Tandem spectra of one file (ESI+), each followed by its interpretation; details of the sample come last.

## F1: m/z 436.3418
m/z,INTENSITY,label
167.0343,0.136,C8H7O4+
149.0234,1.000,C8H5O3+
71.0856,0.136,C5H11+
57.0702,0.108,C4H9+
Assignment: C26H46NO4+; most likely C26H42O4 as [M+NH4]+. No structure assigned. (p = 0.93). Retention 113 s.
Chance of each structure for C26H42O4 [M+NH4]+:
  Dinonyl phthalate, CCCCCCCCCOC(=O)c1ccccc1C(=O)OCCCCCCCCC 0.11
  Octyl decyl phthalate, CCCCCCCCCCOC(=O)c1ccccc1C(=O)OCCCCCCCC 0.05
  1-O-heptyl 2-O-undecyl benzene-1,2-dicarboxylate, CCCCCCCCCCCOC(=O)c1ccccc1C(=O)OCCCCCCC 0.04
  bis(2-ethylheptyl) benzene-1,2-dicarboxylate, CCCCCC(CC)COC(=O)c1ccccc1C(=O)OCC(CC)CCCCC 0.03
  other 0.77

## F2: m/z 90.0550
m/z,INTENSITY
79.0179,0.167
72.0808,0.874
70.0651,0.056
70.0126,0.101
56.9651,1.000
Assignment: The ion is C3H8NO2+. Much of the strong signal is not assigned to this ion. Retention 109 s.

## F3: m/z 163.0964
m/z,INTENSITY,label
151.0182,0.032,
149.0121,0.059,
145.0859,0.426,C7H13O3+ loss of H2O
145.0076,0.127,
139.9821,0.652,
133.0075,0.083,
131.0015,0.062,
116.9661,0.250,
98.9555,0.105,
97.0076,0.058,
89.0597,0.396,C4H9O2+ loss of C3H6O2
80.9451,0.367,
78.9971,0.048,
71.0492,1.000,C4H7O+ loss of C3H8O3
57.0338,0.284,C3H5O+
56.9650,0.032,
53.0025,0.065,C3HO+
Assignment: [M+H]+ of C7H14O4; best candidate, uncertain: 1-butyrylglycerol, CCCC(=O)OCC(O)CO. Class: Glycerolipids. (p = 0.61). Retention 108 s.
Chance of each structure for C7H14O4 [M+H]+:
  1-butyrylglycerol, CCCC(=O)OCC(O)CO 0.61
  other 0.39

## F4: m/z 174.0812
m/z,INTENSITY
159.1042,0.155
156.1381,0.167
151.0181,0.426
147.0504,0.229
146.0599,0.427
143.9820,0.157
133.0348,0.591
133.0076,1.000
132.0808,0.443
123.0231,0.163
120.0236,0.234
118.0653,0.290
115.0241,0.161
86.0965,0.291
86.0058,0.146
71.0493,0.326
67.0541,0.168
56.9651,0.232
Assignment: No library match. Formula: undetermined. Low-mass fragments fit 86.0965 C5H12N+. Retention 109 s.

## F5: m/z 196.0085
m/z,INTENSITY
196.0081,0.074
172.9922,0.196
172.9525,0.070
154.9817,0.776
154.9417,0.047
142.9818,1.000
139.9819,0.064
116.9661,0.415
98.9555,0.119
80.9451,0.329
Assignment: Likely inorganic or metal-containing ion. (p = 0.80). Retention 107 s.

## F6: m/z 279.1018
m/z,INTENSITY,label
223.0754,0.076,C7H15N2O4S+ loss of C3H4O
219.0571,0.208,
205.0652,0.579,
193.0652,0.065,
191.0496,0.066,
187.0545,0.301,C7H11N2O2S+ loss of C3H8O3
175.0546,0.188,C6H11N2O2S+
173.0389,0.099,C6H9N2O2S+
167.0492,0.094,C4H11N2O3S+
161.0389,0.076,C5H9N2O2S+
149.0382,0.142,C4H9N2O2S+
149.0234,1.000,C8H5O3+
135.0233,0.271,C3H7N2O2S+
123.0232,0.132,
95.0856,0.095,C7H11+
81.0699,0.150,C6H9+
67.0544,0.116,C5H7+
57.0702,0.079,C4H9+
Assignment: Tentative composition C10H19N2O5S+. The call may need more than this one scan. (p = 0.64). Retention 108 s.
Chance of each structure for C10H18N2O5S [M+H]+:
  gamma-Glutamylmethionine, CSCCC(NC(=O)CCC(N)C(=O)O)C(=O)O 0.15
  other 0.85

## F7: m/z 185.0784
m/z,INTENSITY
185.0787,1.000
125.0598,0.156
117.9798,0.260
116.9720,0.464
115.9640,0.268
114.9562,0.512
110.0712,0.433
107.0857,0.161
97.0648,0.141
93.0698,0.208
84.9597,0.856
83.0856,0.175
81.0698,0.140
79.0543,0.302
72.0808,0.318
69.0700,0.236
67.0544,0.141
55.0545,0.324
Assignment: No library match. Formula: undetermined. Low-mass fragments fit 110.0712 C5H8N3+, 83.0856 C6H11+, 69.0700 C5H9+, 55.0545 C4H7+. Retention 113 s.

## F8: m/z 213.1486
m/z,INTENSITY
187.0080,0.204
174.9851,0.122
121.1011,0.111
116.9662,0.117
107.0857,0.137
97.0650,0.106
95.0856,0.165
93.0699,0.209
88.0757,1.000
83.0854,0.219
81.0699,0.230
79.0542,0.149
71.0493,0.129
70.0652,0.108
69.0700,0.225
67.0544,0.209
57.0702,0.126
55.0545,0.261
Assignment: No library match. Formula: undetermined. Low-mass fragments fit 121.1011 C9H13+, 107.0857 C8H11+, 97.0650 C6H9O+, 95.0856 C7H11+, 93.0699 C7H9+, 83.0854 C6H11+, 81.0699 C6H9+, 79.0542 C6H7+, 71.0493 C4H7O+, 69.0700 C5H9+, 67.0544 C5H7+, 57.0702 C4H9+, 55.0545 C4H7+. Retention 109 s.

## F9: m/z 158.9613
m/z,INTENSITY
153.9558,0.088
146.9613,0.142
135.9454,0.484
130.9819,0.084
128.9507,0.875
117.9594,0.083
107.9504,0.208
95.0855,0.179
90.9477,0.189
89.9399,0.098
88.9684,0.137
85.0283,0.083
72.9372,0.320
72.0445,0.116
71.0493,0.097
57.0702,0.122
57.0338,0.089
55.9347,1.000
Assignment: Probably not a sample metabolite as such: iron adduct ion, FeC3H5NO3+. (p = 0.97). Retention 108 s.

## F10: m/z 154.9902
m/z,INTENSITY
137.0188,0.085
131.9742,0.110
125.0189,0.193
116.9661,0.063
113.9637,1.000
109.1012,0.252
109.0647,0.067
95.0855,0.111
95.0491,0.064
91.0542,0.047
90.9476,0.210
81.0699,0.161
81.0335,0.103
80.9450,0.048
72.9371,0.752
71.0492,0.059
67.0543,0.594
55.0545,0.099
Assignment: Probably not a sample metabolite as such: iron adduct ion, FeC4H7N2O+. (p = 0.91). Retention 109 s.

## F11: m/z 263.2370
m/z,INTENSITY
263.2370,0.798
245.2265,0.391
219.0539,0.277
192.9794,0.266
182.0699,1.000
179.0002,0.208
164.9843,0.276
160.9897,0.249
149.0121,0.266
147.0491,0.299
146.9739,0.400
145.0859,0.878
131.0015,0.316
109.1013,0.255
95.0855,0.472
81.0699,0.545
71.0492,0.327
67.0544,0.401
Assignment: The ion is C18H31O+. Much of the strong signal is not assigned to this ion. Retention 107 s.

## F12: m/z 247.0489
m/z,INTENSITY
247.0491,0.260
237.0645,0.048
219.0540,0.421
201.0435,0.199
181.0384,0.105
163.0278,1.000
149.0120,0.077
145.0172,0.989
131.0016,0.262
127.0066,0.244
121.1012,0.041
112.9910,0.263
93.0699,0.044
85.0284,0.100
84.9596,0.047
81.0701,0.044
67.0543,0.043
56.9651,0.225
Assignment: Probably not a sample metabolite as such: calcium adduct ion, CaC8H15O6+. (p = 0.62). Retention 111 s.

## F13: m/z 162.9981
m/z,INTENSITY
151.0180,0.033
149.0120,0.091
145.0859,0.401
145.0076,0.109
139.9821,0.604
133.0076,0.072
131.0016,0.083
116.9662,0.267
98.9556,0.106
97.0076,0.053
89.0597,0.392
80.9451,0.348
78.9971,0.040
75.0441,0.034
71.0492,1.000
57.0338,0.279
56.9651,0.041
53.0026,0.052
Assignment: Likely inorganic or metal-containing ion. A better scan would help confirm this. (p = 0.78). Retention 110 s.

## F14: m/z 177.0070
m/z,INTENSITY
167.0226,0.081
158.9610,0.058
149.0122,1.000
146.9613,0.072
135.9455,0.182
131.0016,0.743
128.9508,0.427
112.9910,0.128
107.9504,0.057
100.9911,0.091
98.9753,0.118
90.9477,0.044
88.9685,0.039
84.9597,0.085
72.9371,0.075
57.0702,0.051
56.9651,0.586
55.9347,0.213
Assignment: Likely inorganic or metal-containing ion. (p = 0.80). Retention 114 s.

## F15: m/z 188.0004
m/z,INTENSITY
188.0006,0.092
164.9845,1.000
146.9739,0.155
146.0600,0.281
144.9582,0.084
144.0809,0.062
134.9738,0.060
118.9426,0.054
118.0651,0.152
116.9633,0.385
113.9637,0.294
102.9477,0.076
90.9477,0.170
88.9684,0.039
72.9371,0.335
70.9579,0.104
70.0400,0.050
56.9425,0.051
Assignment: Likely inorganic or metal-containing ion. (p = 0.80). Retention 112 s.

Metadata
Organism or sample type: Mus musculus
Instrument: Q Exactive
Preparation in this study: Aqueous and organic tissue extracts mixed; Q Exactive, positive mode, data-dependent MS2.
Method: Q Exactive, positive mode, ddMS2
Material: oesophagus tissue
Extract: aqueous and organic extracts mixed
Dataset: Mice GIMap Oesophagus Positive
MassIVE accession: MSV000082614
